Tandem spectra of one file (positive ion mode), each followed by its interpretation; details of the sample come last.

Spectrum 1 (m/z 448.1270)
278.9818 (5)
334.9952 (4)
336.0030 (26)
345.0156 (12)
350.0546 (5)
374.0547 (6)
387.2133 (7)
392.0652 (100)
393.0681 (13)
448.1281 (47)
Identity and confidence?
Likely metal adduct ion. It comes off at 273 s.

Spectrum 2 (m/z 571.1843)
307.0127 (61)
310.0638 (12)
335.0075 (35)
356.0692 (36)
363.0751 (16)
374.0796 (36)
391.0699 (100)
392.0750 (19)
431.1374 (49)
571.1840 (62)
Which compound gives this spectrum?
Candidate ion formulas, none certain: C27H31N4O8S+ 0.15. It comes off at 272 s.

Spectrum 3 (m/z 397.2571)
81.0697 (72) = C6H9+
95.0853 (62) = C7H11+
107.0853 (53) = C8H11+
109.1009 (88) = C8H13+
119.0852 (51) = C9H11+
123.0437 (46) = C7H7O2+
251.1748 (100)
343.1891 (39)
361.1994 (45)
397.2581 (79) = C22H37O6+ precursor
What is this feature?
Likely formula C22H36O6 ([M+H]+, ion C22H37O6+). Likely class: Prenol lipids. It comes off at 261 s.

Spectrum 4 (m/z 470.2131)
426.1873 (56) = C22H29NNaO6+
427.1904 (8)
470.2133 (100) = C24H33NNaO7+ precursor
What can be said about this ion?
Likely formula C24H33NO7 ([M+Na]+, ion C24H33NNaO7+). It comes off at 261 s.

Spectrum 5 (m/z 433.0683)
120.0652 (15)
284.0366 (13) = C15H10NO3S+
358.0367 (100) = C17H12NO6S+
369.0526 (51) = C18H13N2O5S+
376.0473 (65) = C17H14NO7S+
378.0493 (27) = C16H14N2O7S+•
387.0634 (21) = C18H15N2O6S+
415.0580 (80) = C19H15N2O7S+
415.1717 (21)
433.0686 (69) = C19H17N2O8S+ precursor
Annotation?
Likely formula C19H16N2O8S ([M+H]+, ion C19H17N2O8S+). This scan alone may not settle the call. It comes off at 274 s.

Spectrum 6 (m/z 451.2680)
81.0697 (93) = C6H9+
93.0697 (100) = C7H9+
95.0853 (93) = C7H11+
105.0696 (67) = C8H9+
107.0852 (88) = C8H11+
119.0853 (69) = C9H11+
133.1008 (66) = C10H13+
161.1320 (66) = C12H17+
415.2424 (90)
419.2025 (95)
Which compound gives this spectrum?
Likely formula C25H38O7 ([M+H]+, ion C25H39O7+). It comes off at 269 s.

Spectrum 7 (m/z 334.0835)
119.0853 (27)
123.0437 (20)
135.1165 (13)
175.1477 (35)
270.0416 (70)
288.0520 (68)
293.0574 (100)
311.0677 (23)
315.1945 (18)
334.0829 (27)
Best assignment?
Small ions: 123.0437 C7H7O2+, 119.0853 C9H11+. It comes off at 259 s.

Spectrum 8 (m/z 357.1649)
85.0282 (7) = C4H5O2+
95.0853 (8) = C7H11+
145.1008 (7) = C11H13+
163.0360 (7) = C7H8NaO3+
196.0940 (52)
202.0831 (6)
203.0695 (7) = C12H11O3+
217.1194 (39) = C12H18NaO2+
339.1577 (7)
357.1664 (100) = C19H26NaO5+ precursor
Identity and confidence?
Ion formula probably C19H26NaO5+. This scan alone may not settle the call. It comes off at 269 s.

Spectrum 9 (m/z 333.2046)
81.0697 (66) = C6H9+
95.0852 (76) = C7H11+
109.1009 (49) = C8H13+
119.0852 (40) = C9H11+
121.1008 (35)
123.0436 (34) = C7H7O2+
133.1008 (38) = C10H13+
175.1476 (100) = C13H19+
279.2309 (94)
315.1942 (55) = C20H27O3+
Identity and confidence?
Likely formula C20H28O4 ([M+H]+, ion C20H29O4+). This scan alone may not settle the call. It comes off at 275 s.

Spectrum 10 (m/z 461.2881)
85.0645 (24) = C5H9O+
113.0594 (16) = C6H9O2+
123.0801 (18) = C8H11O+
311.1994 (17) = C21H27O2+
337.2151 (17)
407.2564 (48) = C27H35O3+
425.2670 (100) = C27H37O4+
426.2704 (17)
443.2770 (34) = C27H39O5+
461.2878 (82) = C27H41O6+ precursor
What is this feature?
Likely formula C27H40O6 ([M+H]+, ion C27H41O6+). It comes off at 274 s.

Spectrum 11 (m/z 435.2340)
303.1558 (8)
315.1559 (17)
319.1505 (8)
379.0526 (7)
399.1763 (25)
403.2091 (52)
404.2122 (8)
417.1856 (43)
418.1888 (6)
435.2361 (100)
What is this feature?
Likely formula C22H36O7 ([M+Na]+, ion C22H36NaO7+). It comes off at 264 s.

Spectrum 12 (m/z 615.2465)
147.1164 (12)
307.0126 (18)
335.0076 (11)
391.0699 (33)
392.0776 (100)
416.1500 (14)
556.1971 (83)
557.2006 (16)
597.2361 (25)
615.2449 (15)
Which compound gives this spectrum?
Candidate ion formulas, none certain: C30H39N4O8S+ 0.22; C38H35N2O6+ 0.20. Losses from the precursor: H2O to 597.2361. Small ions: 147.1164 C11H15+. It comes off at 271 s.

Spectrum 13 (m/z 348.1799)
81.0697 (37) = C6H9+
107.0853 (30) = C8H11+
109.1009 (44) = C8H13+
123.0437 (30) = C7H7O2+
141.0543 (25) = C7H9O3+
165.0542 (26) = C9H9O3+
189.1634 (25) = C14H21+
287.1633 (94) = C18H23O3+
303.0642 (100)
329.2099 (38)
Which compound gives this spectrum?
Likely formula C19H25NO5 ([M+H]+, ion C19H26NO5+). It comes off at 265 s.
Structure candidates for C19H25NO5 [M+H]+, most likely first: CC1C=CC2CCCCC2C1c1cc(ONCCO)c(C=O)c(=O)o1 0.05 | Nigrosporapyrone B, CC1C=CC2C(O)CCCC2C1c1cc(NCCO)c(C=O)c(=O)o1 0.04 | Nigrosporapyrone C, CC1C=CC2CC(O)CCC2C1c1cc(NCCO)c(C=O)c(=O)o1 0.03 | something else 0.88

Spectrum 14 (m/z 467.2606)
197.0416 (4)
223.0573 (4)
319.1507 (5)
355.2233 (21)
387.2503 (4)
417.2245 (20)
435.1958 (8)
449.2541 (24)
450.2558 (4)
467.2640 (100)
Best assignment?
Not annotated. It comes off at 268 s.

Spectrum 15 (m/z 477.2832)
85.0645 (96) = C5H9O+
113.0593 (80) = C6H9O2+
263.1421 (50)
281.1527 (96)
311.1993 (38) = C21H27O2+
405.2407 (51) = C27H33O3+
423.2510 (76) = C27H35O4+
441.2613 (98) = C27H37O5+
459.2718 (100) = C27H39O6+
477.2809 (88) = C27H41O7+ precursor
Best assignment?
Likely formula C27H40O7 ([M+H]+, ion C27H41O7+). It comes off at 268 s.

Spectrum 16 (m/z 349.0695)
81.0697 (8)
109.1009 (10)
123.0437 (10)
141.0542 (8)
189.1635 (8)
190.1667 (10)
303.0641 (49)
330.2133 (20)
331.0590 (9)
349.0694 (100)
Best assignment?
Likely formula C20H12O6 ([M+H]+, ion C20H13O6+). It comes off at 269 s.

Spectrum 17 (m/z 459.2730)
85.0631 (17)
123.0784 (17)
309.1840 (16) = C21H25O2+
311.1995 (15) = C21H27O2+
335.1992 (16)
405.2408 (39) = C27H33O3+
423.2515 (100) = C27H35O4+
424.2549 (19)
441.2617 (34) = C27H37O5+
459.2729 (70) = C27H39O6+ precursor
What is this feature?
Likely formula C27H38O6 ([M+H]+, ion C27H39O6+). Likely class: Steroids and steroid derivatives. It comes off at 263 s.

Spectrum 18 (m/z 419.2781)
81.0697 (19) = C6H9+
93.0697 (19) = C7H9+
95.0853 (26) = C7H11+
107.0852 (16) = C8H11+
109.1009 (16) = C8H13+
365.2461 (17) = C25H33O2+
383.2567 (42) = C25H35O3+
401.1924 (100)
401.2676 (43) = C25H37O4+
402.1957 (16)
Identity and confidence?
Likely formula C25H38O5 ([M+H]+, ion C25H39O5+). It comes off at 262 s.

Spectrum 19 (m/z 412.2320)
95.0853 (40) = C7H11+
145.1008 (48) = C11H13+
159.1163 (40) = C12H15+
173.1320 (38) = C13H17+
193.0466 (100)
201.1268 (34) = C14H17O+
215.1424 (46) = C15H19O+
243.1359 (75)
341.1737 (60) = C21H25O4+
359.1839 (85) = C21H27O5+
Best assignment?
Likely formula C21H30O7 ([M+NH4]+, ion C21H34NO7+). It comes off at 275 s.

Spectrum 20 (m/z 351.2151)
119.0852 (19) = C9H11+
123.0437 (30) = C7H7O2+
161.0957 (18) = C11H13O+
175.1476 (20) = C13H19+
287.0694 (18)
315.1949 (25) = C20H27O3+
316.0716 (30)
333.0748 (33)
333.2053 (21) = C20H29O4+
351.2141 (100) = C20H31O5+ precursor
Identity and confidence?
The ion is C20H31O5+. It comes off at 261 s.

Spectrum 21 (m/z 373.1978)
87.0438 (4) = C4H7O2+
161.0956 (6) = C11H13O+
177.1270 (5) = C12H17O+
179.1062 (8) = C11H15O2+
233.1506 (73) = C13H22NaO2+
234.1541 (6)
319.1529 (11)
337.1628 (11)
338.1669 (4)
373.1980 (100) = C20H30NaO5+ precursor
Annotation?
Likely formula C20H30O5 ([M+Na]+, ion C20H30NaO5+). It comes off at 260 s.

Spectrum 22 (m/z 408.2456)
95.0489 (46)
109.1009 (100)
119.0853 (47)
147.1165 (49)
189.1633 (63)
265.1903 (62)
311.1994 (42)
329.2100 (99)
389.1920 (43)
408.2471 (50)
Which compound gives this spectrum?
Likely formula C23H34O6 ([M+H]+, ion C23H35O6+). What was isolated is the M+1 isotope of that ion. It comes off at 269 s.

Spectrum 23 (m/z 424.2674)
109.1010 (100) = C8H13+
123.0437 (23) = C7H7O2+
123.0801 (19) = C8H11O+
327.1948 (18) = C21H27O3+
343.1893 (48) = C21H27O4+
345.2050 (19) = C21H29O4+
361.2003 (26) = C21H29O5+
379.2105 (28) = C21H31O6+
407.2562 (25)
424.2632 (19) = C23H38NO6+ precursor
Which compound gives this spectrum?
Likely formula C23H34O6 ([M+NH4]+, ion C23H38NO6+). It comes off at 260 s.

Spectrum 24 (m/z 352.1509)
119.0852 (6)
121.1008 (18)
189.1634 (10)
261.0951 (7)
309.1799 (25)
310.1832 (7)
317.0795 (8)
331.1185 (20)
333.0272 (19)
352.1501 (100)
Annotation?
Ion formula probably C19H23NNaO4+. It comes off at 270 s.

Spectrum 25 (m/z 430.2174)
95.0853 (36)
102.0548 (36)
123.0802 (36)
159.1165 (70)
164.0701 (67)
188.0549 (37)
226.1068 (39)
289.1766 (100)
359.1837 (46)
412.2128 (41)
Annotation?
Small ions: 159.1165 C12H15+, 123.0802 C8H11O+, 102.0548 C4H8NO2+, 95.0853 C7H11+. It comes off at 265 s.

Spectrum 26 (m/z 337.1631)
87.0438 (82) = C4H7O2+
119.0852 (60) = C9H11+
161.0956 (100) = C11H13O+
177.1269 (81) = C12H17O+
179.1061 (79) = C11H15O2+
240.9661 (89)
255.1372 (50) = C17H19O2+
283.1319 (50) = C18H19O3+
301.1424 (67) = C18H21O4+
319.1528 (80) = C18H23O5+
Best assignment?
Likely formula C18H24O6 ([M+H]+, ion C18H25O6+). It comes off at 275 s.
Structure candidates for C18H24O6 [M+H]+, most likely first: Dihydrotetrodecamycin, CC1OC(=O)C2=C1OC1C(O)C3(O)CCCCC3C(C)(C2=O)C1C 0.05 | CC(CCC(=O)O)C1=CCC2(C)OC3=C(CC12)C(=O)C(O)CC3O (in silico) 0.03 | something else 0.92

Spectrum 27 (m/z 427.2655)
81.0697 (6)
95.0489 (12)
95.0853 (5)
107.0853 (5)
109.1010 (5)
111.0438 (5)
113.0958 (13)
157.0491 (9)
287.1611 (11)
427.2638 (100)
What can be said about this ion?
Candidate ion formulas, none certain: C21H40NaO7+ 0.16. Small ions: 157.0491 C7H9O4+, 113.0958 C7H13O+, 111.0438 C6H7O2+, 109.1010 C8H13+, 107.0853 C8H11+, 95.0853 C7H11+, 95.0489 C6H7O+, 81.0697 C6H9+. It comes off at 265 s.

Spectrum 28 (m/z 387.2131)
137.0570 (1) = C6H10NaO2+
139.0725 (17) = C6H12NaO2+
163.0360 (4) = C7H8NaO3+
246.1542 (2)
247.1661 (28) = C14H24NaO2+
248.1697 (3)
319.1527 (2)
369.2038 (2) = C21H30NaO4+
387.2127 (100) = C21H32NaO5+ precursor
Best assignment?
Likely formula C21H32O5 ([M+Na]+, ion C21H32NaO5+). It comes off at 263 s.

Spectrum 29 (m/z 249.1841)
95.0489 (24) = C6H7O+
95.0853 (49) = C7H11+
107.0853 (25) = C8H11+
109.1009 (98) = C8H13+
123.0437 (26) = C7H7O2+
141.0543 (30)
189.1633 (52) = C14H21+
213.1269 (50)
231.1375 (100)
249.1846 (56) = C16H25O2+ precursor
Which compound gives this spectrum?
The ion is C16H25O2+. It comes off at 263 s.

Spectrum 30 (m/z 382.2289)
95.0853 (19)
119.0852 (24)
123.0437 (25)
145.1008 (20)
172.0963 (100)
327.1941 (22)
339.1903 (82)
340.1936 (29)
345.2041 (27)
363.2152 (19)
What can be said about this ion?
Ion formula probably C21H33O6+. What was isolated is the M+1 isotope of that ion. It comes off at 264 s.

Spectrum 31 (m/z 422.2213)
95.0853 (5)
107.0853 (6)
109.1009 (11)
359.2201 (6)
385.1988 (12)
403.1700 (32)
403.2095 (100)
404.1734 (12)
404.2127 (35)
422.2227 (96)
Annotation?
Likely formula C21H34O7 ([M+Na]+, ion C21H34NaO7+). What was isolated is the M+1 isotope of that ion. It comes off at 263 s.

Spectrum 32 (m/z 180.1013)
57.0700 (15) = C4H9+
95.0489 (11) = C6H7O+
120.0441 (12) = C7H6NO+
124.0390 (10) = C6H6NO2+
134.0961 (100) = C9H12N+
138.0910 (11) = C8H12NO+
139.0384 (13)
157.0567 (14)
163.0748 (8) = C10H11O2+
180.1013 (35) = C10H14NO2+ precursor
Annotation?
[M+H]+ of C10H13NO2; best candidate, uncertain: N-Methylphenylalanine, CNC(Cc1ccccc1)C(=O)O. Likely class: Carboxylic acids and derivatives. It comes off at 266 s.
Structure candidates for C10H13NO2 [M+H]+, most likely first: N-Methylphenylalanine, CNC(Cc1ccccc1)C(=O)O 0.61 | something else 0.39

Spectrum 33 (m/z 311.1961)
86.0961 (45) = C5H12N+
138.1273 (7) = C9H16N+
156.1014 (5) = C8H14NO2+
198.1122 (5) = C10H16NO3+
206.1171 (6) = C12H16NO2+
220.1689 (9) = C14H22NO+
265.1904 (46) = C15H25N2O2+
266.1724 (15)
283.2005 (6) = C15H27N2O3+
311.1959 (100) = C16H27N2O4+ precursor
Identity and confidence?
Likely formula C16H26N2O4 ([M+H]+, ion C16H27N2O4+). This scan alone may not settle the call. It comes off at 269 s.

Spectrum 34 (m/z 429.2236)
85.0646 (2) = C5H9O+
95.0489 (2) = C6H7O+
159.1164 (2) = C12H15+
163.0362 (2) = C7H8NaO3+
229.1558 (6) = C14H22NaO+
289.1765 (45) = C16H26NaO3+
290.1801 (5)
369.2023 (5) = C21H30NaO4+
411.2886 (3)
429.2234 (100) = C23H34NaO6+ precursor
What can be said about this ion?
Likely formula C23H34O6 ([M+Na]+, ion C23H34NaO6+). It comes off at 267 s.

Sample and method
Species: Alternaria
Acquired on: Q Exactive
Preparation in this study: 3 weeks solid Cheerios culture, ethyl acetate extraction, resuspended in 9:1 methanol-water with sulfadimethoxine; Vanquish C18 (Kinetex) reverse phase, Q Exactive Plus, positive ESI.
Material: fungal culture extract
Time: 3 weeks
Method: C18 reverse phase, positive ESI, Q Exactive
Extract: ethyl acetate
Study: Chemical and Genetic Fungal Diversity
Tags: LCMS, ALTERNARIA
Repository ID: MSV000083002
